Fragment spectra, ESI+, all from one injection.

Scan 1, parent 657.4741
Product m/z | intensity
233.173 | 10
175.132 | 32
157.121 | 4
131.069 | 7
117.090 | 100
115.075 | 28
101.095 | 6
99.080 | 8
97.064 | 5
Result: [M+H]+ of C33H68O12, probably PPG (11), CC(O)COC(C)COC(C)COC(C)COC(C)COC(C)COC(C)COC(C)COC(C)COC(C)COC(C)CO. Elutes at 561 s.
Ranked candidates for C33H68O12 [M+H]+: PPG (11), CC(O)COC(C)COC(C)COC(C)COC(C)COC(C)COC(C)COC(C)COC(C)COC(C)COC(C)CO, p=89%; not listed, p=11%
Annotated peaks: 97.064 C6H9O+; 99.080 C6H11O+; 101.095 C6H13O+; 115.075 C6H11O2+; 117.090 C6H13O2+; 131.069 C6H11O3+; 175.132 C9H19O3+; 233.173 C12H25O4+

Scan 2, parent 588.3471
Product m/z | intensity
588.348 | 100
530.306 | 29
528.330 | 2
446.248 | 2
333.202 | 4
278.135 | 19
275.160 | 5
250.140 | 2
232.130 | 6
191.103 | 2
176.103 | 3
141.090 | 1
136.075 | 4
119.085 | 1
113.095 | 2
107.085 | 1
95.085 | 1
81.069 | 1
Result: Ion C31H51NNaO8+, likely [M+Na]+ of C31H51NO8; structure open. Elutes at 561 s.
Ranked candidates for C31H51NO8 [M+Na]+: CCNC(=O)OC1C=CC(C)C(C(C)=CC=CC(C)CC2OC2C(C)C(O)CC)OC(=O)CC(O)CCC1(C)O, p=7%; CCC(O)C(C)C1OC1CC(C)C=CC=C(C)C1OC(=O)CC(O)CCC(C)(O)C(OC(=O)N(C)C)C=CC1C, p=6%; CCC(O)C(C)C1OC1CC(C)(O)C=CC=C(C)C1C(C)C=CC(OC(C)=O)C(C)(O)CCC(O)CC(=O)N1C, p=4%; not listed, p=83%
Annotated peaks: 95.085 C7H11+; 107.085 C8H11+; 113.095 C7H13O+; 136.075 C8H10NO+; 176.103 C9H15NNaO+; 191.103 C10H16NaO2+; 232.130 C12H19NNaO2+; 250.140 C12H21NNaO3+; 275.160 C15H24NaO3+; 278.135 C13H21NNaO4+; 333.202 C18H30NaO4+; 446.248 C23H37NNaO6+ loss of C8H14O2; 528.330 C31H46NO6+ loss of H5NaO2; 530.306 C28H45NNaO7+ loss of C3H6O; 588.348 precursor

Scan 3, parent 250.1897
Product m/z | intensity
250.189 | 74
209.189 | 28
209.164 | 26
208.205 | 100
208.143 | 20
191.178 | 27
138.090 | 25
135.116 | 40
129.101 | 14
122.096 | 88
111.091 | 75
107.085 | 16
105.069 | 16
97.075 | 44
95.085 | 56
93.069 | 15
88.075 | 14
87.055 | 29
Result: Precursor loses C3H6 to 208.143. Small ions: 138.090 C8H12NO+, 135.116 C10H15+, 129.101 C6H13N2O+, 122.096 C8H12N+, 111.091 C6H11N2+, 107.085 C8H11+, 105.069 C8H9+, 97.075 C5H9N2+, 95.085 C7H11+, 93.069 C7H9+, 88.075 C4H10NO+, 87.055 C3H7N2O+. Elutes at 562 s.

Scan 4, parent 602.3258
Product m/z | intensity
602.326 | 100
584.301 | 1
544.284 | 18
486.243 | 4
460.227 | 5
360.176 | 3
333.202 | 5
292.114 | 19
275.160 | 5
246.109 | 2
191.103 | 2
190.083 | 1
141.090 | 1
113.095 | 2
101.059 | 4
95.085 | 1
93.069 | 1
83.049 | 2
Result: Ion C31H49NNaO9+, likely [M+Na]+ of C31H49NO9; structure open. Elutes at 565 s.
Annotated peaks: 83.049 C5H7O+; 93.069 C7H9+; 95.085 C7H11+; 101.059 C5H9O2+; 113.095 C7H13O+; 141.090 C8H13O2+; 190.083 C9H13NNaO2+; 191.103 C10H16NaO2+; 246.109 C12H17NNaO3+; 275.160 C15H24NaO3+; 292.114 C13H19NNaO5+; 333.202 C18H30NaO4+; 360.176 C18H27NNaO5+; 460.227 C23H35NNaO7+ loss of C8H14O2; 486.243 C25H37NNaO7+ loss of C6H12O2; 544.284 C28H43NNaO8+ loss of C3H6O; 602.326 precursor

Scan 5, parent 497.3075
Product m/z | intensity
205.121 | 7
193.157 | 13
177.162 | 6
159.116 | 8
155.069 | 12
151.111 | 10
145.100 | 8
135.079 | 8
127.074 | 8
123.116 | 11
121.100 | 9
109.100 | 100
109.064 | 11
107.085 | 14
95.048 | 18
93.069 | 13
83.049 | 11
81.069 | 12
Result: Ion C27H45O8+, likely [M+H]+ of C27H44O8; structure open. Elutes at 565 s.
Annotated peaks: 81.069 C6H9+; 83.049 C5H7O+; 93.069 C7H9+; 95.048 C6H7O+; 107.085 C8H11+; 109.064 C7H9O+; 109.100 C8H13+; 121.100 C9H13+; 123.116 C9H15+; 127.074 C7H11O2+; 135.079 C9H11O+; 145.100 C11H13+; 151.111 C10H15O+; 155.069 C8H11O3+; 159.116 C12H15+; 177.162 C13H21+; 193.157 C13H21O+; 205.121 C13H17O2+

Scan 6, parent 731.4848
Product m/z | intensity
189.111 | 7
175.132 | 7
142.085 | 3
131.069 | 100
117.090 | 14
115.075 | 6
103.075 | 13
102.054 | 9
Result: Small ions: 131.069 C6H11O3+, 117.090 C6H13O2+, 115.075 C6H11O2+, 103.075 C5H11O2+, 102.054 C4H8NO2+. Elutes at 566 s.

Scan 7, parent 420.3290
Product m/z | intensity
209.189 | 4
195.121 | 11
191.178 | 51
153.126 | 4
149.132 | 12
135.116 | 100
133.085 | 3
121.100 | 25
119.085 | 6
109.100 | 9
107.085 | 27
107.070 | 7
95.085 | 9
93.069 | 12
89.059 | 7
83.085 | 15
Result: Ion C22H46NO6+, likely [M+NH4]+ of C22H42O6; structure open. Elutes at 566 s.
Annotated peaks: 83.085 C6H11+; 93.069 C7H9+; 95.085 C7H11+; 107.070 C4H11O3+; 107.085 C8H11+; 109.100 C8H13+; 119.085 C9H11+; 121.100 C9H13+; 135.116 C10H15+; 149.132 C11H17+; 191.178 C14H23+; 195.121 C8H19O5+

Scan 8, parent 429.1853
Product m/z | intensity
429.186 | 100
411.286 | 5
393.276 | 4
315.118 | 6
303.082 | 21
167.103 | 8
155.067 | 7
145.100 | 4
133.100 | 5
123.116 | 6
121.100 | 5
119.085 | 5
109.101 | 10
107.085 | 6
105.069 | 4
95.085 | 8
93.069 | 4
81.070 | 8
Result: Ion C22H30NaO7+, likely [M+Na]+ of C22H30O7; structure open. Elutes at 567 s.
Annotated peaks: 81.070 C6H9+; 93.069 C7H9+; 95.085 C7H11+; 105.069 C8H9+; 107.085 C8H11+; 109.101 C8H13+; 119.085 C9H11+; 121.100 C9H13+; 123.116 C9H15+; 133.100 C10H13+; 145.100 C11H13+; 155.067 C6H12NaO3+; 167.103 C8H16NaO2+; 303.082 C14H16NaO6+ loss of C8H14O; 315.118 C16H20NaO5+ loss of C6H10O2; 429.186 precursor

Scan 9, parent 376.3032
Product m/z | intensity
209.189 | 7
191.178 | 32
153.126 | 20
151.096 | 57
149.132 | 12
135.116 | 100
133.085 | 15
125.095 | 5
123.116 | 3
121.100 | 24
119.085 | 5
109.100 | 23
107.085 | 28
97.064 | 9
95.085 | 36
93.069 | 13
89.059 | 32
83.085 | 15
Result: Ion C20H42NO5+, likely [M+NH4]+ of C20H38O5; structure open. Elutes at 567 s.
Annotated peaks: 83.085 C6H11+; 93.069 C7H9+; 95.085 C7H11+; 97.064 C6H9O+; 107.085 C8H11+; 109.100 C8H13+; 119.085 C9H11+; 121.100 C9H13+; 125.095 C8H13O+; 135.116 C10H15+; 149.132 C11H17+; 151.096 C6H15O4+; 153.126 C10H17O+; 191.178 C14H23+ loss of C6H19NO5

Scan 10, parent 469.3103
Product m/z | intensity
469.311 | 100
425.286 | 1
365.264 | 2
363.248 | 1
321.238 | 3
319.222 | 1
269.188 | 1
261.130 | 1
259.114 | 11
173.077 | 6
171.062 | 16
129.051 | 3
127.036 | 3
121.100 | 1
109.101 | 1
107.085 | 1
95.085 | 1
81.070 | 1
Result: Ion C24H46NaO7+, likely [M+Na]+ of C24H46O7; structure open. Another ion of the same compound would help confirm this. Elutes at 567 s.
Annotated peaks: 95.085 C7H11+; 107.085 C8H11+; 109.101 C8H13+; 127.036 C4H8NaO3+; 129.051 C4H10NaO3+; 171.062 C6H12NaO4+; 173.077 C6H14NaO4+; 259.114 C10H20NaO6+; 261.130 C10H22NaO6+; 319.222 C18H32NaO3+ loss of C6H14O4; 321.238 C18H34NaO3+ loss of C6H12O4; 363.248 C20H36NaO4+ loss of C4H10O3; 365.264 C20H38NaO4+ loss of C4H8O3; 469.311 precursor

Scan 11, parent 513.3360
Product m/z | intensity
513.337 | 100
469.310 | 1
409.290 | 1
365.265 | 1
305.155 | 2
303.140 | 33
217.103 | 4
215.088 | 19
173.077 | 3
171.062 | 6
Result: Ion C26H50NaO8+, likely [M+Na]+ of C26H50O8; structure open. Elutes at 568 s.
Annotated peaks: 171.062 C6H12NaO4+; 173.077 C6H14NaO4+; 215.088 C8H16NaO5+; 217.103 C8H18NaO5+; 303.140 C12H24NaO7+; 305.155 C12H26NaO7+; 365.265 C20H38NaO4+ loss of C6H12O4; 513.337 precursor

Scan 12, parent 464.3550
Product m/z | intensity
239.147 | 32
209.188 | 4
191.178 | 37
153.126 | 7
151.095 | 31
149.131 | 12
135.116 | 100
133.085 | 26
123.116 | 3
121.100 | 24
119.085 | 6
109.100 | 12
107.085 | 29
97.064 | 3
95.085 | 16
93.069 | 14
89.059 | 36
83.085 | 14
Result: Ion C24H50NO7+, likely [M+NH4]+ of C24H46O7; structure open. This scan alone may not settle the call. Elutes at 568 s.
Annotated peaks: 83.085 C6H11+; 93.069 C7H9+; 95.085 C7H11+; 107.085 C8H11+; 109.100 C8H13+; 119.085 C9H11+; 121.100 C9H13+; 135.116 C10H15+; 149.131 C11H17+; 151.095 C6H15O4+; 153.126 C10H17O+; 191.178 C14H23+; 239.147 C10H23O6+

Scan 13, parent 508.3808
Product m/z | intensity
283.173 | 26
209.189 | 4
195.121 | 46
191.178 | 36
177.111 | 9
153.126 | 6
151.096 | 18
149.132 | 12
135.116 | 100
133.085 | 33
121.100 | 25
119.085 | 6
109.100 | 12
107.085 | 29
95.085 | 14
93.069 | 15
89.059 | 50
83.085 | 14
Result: Ion C26H54NO8+, likely [M+NH4]+ of C26H50O8; structure open. Elutes at 568 s.
Annotated peaks: 83.085 C6H11+; 89.059 C4H9O2+; 93.069 C7H9+; 95.085 C7H11+; 107.085 C8H11+; 109.100 C8H13+; 119.085 C9H11+; 121.100 C9H13+; 133.085 C6H13O3+; 135.116 C10H15+; 149.132 C11H17+; 151.096 C6H15O4+; 153.126 C10H17O+; 177.111 C8H17O4+; 191.178 C14H23+; 195.121 C8H19O5+; 283.173 C12H27O7+

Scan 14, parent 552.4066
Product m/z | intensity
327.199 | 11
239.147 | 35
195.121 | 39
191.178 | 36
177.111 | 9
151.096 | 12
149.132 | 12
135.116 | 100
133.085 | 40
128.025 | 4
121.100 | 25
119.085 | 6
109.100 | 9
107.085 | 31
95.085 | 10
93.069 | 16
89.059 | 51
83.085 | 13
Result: Tentative composition C28H58NO9+. Elutes at 568 s.
Annotated peaks: 83.085 C6H11+; 89.059 C4H9O2+; 93.069 C7H9+; 95.085 C7H11+; 107.085 C8H11+; 109.100 C8H13+; 119.085 C9H11+; 121.100 C9H13+; 133.085 C6H13O3+; 135.116 C10H15+; 149.132 C11H17+; 151.096 C6H15O4+; 177.111 C8H17O4+; 191.178 C14H23+; 195.121 C8H19O5+; 239.147 C10H23O6+; 327.199 C14H31O8+

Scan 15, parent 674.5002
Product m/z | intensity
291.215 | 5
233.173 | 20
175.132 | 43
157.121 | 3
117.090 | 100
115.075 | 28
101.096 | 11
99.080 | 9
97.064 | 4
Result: [M+NH4]+ of C33H68O12, probably PPG (11), CC(O)COC(C)COC(C)COC(C)COC(C)COC(C)COC(C)COC(C)COC(C)COC(C)COC(C)CO. Likely class: Organooxygen compounds. Elutes at 569 s.
Ranked candidates for C33H68O12 [M+NH4]+: PPG (11), CC(O)COC(C)COC(C)COC(C)COC(C)COC(C)COC(C)COC(C)COC(C)COC(C)COC(C)CO, p=71%; not listed, p=29%
Annotated peaks: 97.064 C6H9O+; 99.080 C6H11O+; 101.096 C6H13O+; 115.075 C6H11O2+; 117.090 C6H13O2+; 175.132 C9H19O3+; 233.173 C12H25O4+; 291.215 C15H31O5+

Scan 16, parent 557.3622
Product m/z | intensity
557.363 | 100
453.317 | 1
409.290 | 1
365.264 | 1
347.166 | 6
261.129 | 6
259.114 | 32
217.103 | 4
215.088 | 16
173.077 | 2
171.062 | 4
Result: Tentative composition C28H54NaO9+. Elutes at 569 s.
Annotated peaks: 171.062 C6H12NaO4+; 173.077 C6H14NaO4+; 215.088 C8H16NaO5+; 217.103 C8H18NaO5+; 259.114 C10H20NaO6+; 261.129 C10H22NaO6+; 347.166 C14H28NaO8+; 409.290 C22H42NaO5+ loss of C6H12O4; 557.363 precursor

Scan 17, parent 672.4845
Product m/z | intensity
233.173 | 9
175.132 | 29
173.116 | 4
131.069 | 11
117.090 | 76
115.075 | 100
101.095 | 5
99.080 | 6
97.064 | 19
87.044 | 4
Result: Ion C33H70NO12+, likely [M+NH4]+ of C33H66O12; structure open. Elutes at 570 s.
Ranked candidates for C33H66O12 [M+NH4]+: CC(O)COC(C)COC(C)COC(C)COC(C)COC(C)COC(C)COC(C)COC(C)COC(C)COCC1CO1 (in silico), p=13%; not listed, p=87%
Annotated peaks: 87.044 C4H7O2+; 97.064 C6H9O+; 99.080 C6H11O+; 101.095 C6H13O+; 115.075 C6H11O2+; 117.090 C6H13O2+; 131.069 C6H11O3+; 173.116 C9H17O3+; 175.132 C9H19O3+; 233.173 C12H25O4+

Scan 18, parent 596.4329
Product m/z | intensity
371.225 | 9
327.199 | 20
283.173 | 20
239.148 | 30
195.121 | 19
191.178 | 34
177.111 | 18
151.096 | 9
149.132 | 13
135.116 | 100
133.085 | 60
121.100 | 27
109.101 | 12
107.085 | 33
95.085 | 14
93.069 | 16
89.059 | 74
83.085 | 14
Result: Tentative composition C30H62NO10+. Elutes at 572 s.
Annotated peaks: 83.085 C6H11+; 89.059 C4H9O2+; 93.069 C7H9+; 95.085 C7H11+; 107.085 C8H11+; 109.101 C8H13+; 121.100 C9H13+; 133.085 C6H13O3+; 135.116 C10H15+; 149.132 C11H17+; 151.096 C6H15O4+; 177.111 C8H17O4+; 191.178 C14H23+; 195.121 C8H19O5+; 239.148 C10H23O6+; 283.173 C12H27O7+; 327.199 C14H31O8+; 371.225 C16H35O9+

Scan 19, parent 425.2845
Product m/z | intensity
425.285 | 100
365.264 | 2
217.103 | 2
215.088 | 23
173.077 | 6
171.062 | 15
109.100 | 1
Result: Ion C22H42NaO6+, likely [M+Na]+ of C22H42O6; structure open. Elutes at 572 s.
Annotated peaks: 171.062 C6H12NaO4+; 173.077 C6H14NaO4+; 215.088 C8H16NaO5+; 217.103 C8H18NaO5+; 365.264 C20H38NaO4+ loss of C2H4O2; 425.285 precursor

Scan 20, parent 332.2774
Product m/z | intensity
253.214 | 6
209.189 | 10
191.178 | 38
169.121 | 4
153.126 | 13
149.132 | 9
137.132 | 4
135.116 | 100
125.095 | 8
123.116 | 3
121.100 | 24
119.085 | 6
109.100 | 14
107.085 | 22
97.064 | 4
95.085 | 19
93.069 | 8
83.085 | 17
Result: Ion C18H38NO4+, likely [M+NH4]+ of C18H34O4; structure open. Elutes at 576 s.
Ranked candidates for C18H34O4 [M+NH4]+: CC(C)CC(C)(C#CC(C)(CC(C)C)OCCO)OCCO, p=29%; not listed, p=71%
Annotated peaks: 83.085 C6H11+; 93.069 C7H9+; 95.085 C7H11+; 107.085 C8H11+; 109.100 C8H13+; 119.085 C9H11+; 121.100 C9H13+; 125.095 C8H13O+; 135.116 C10H15+ loss of C8H23NO4; 149.132 C11H17+ loss of C7H21NO4; 153.126 C10H17O+ loss of C8H21NO3; 253.214 C16H29O2+ loss of C2H9NO2

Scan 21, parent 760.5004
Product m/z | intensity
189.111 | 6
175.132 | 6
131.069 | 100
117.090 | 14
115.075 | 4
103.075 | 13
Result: Ion C36H74NO15+, likely [M+NH4]+ of C36H70O15; structure open. Elutes at 578 s.
Annotated peaks: 103.075 C5H11O2+; 117.090 C6H13O2+; 131.069 C6H11O3+; 175.132 C9H19O3+; 189.111 C9H17O4+

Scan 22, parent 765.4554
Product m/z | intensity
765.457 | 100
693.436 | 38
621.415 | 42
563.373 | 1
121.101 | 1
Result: Ion C36H70NaO15+, likely [M+Na]+ of C36H70O15; structure open. Another ion of the same compound would help confirm this. Elutes at 579 s.

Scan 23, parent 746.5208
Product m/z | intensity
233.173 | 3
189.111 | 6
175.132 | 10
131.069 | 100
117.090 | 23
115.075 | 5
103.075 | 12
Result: Ion C36H76NO14+, likely [M+NH4]+ of C36H72O14; structure open. Elutes at 580 s.
Ranked candidates for C36H72O14 [M+NH4]+: CC(O)COC(C)COC(C)COC(C)COC(C)COC(C)COC(C)COC(C)COC(C)COC(C)COC(C)COC(C)C(=O)O (in silico), p=10%; CC(O)COC(C)COC(C)COC(C)COC(C)COC(C)COC(C)COC(C)COC(C)COC(C)COC(C)COCCC(=O)O, p=5%; not listed, p=85%
Annotated peaks: 103.075 C5H11O2+; 115.075 C6H11O2+; 117.090 C6H13O2+; 131.069 C6H11O3+; 175.132 C9H19O3+; 189.111 C9H17O4+

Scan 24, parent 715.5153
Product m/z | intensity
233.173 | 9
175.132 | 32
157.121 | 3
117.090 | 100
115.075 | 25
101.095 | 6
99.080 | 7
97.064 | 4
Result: [M+H]+ of C36H74O13; best candidate, uncertain: PPG (12), CC(O)COC(C)COC(C)COC(C)COC(C)COC(C)COC(C)COC(C)COC(C)COC(C)COC(C)COC(C)CO. Likely class: Organooxygen compounds. Elutes at 580 s.
Ranked candidates for C36H74O13 [M+H]+: PPG (12), CC(O)COC(C)COC(C)COC(C)COC(C)COC(C)COC(C)COC(C)COC(C)COC(C)COC(C)COC(C)CO, p=69%; not listed, p=31%
Annotated peaks: 97.064 C6H9O+; 99.080 C6H11O+; 101.095 C6H13O+; 115.075 C6H11O2+; 117.090 C6H13O2+; 175.132 C9H19O3+; 233.173 C12H25O4+

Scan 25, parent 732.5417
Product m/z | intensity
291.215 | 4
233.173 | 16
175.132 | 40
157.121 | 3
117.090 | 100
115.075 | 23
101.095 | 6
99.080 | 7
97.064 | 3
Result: [M+NH4]+ of C36H74O13, probably PPG (12), CC(O)COC(C)COC(C)COC(C)COC(C)COC(C)COC(C)COC(C)COC(C)COC(C)COC(C)COC(C)CO. Likely class: Organooxygen compounds. Elutes at 580 s.
Ranked candidates for C36H74O13 [M+NH4]+: PPG (12), CC(O)COC(C)COC(C)COC(C)COC(C)COC(C)COC(C)COC(C)COC(C)COC(C)COC(C)COC(C)CO, p=89%; not listed, p=11%
Annotated peaks: 99.080 C6H11O+; 101.095 C6H13O+; 115.075 C6H11O2+; 117.090 C6H13O2+; 175.132 C9H19O3+; 233.173 C12H25O4+

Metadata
Source given for the study: environmental samples
Instrument: Q Exactive
Preparation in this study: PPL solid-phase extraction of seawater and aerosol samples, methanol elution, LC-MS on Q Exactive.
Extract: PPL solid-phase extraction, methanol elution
Time: bloom 2B
Data set: IIN - MART2018 Sea Spray Aerosol
Tags: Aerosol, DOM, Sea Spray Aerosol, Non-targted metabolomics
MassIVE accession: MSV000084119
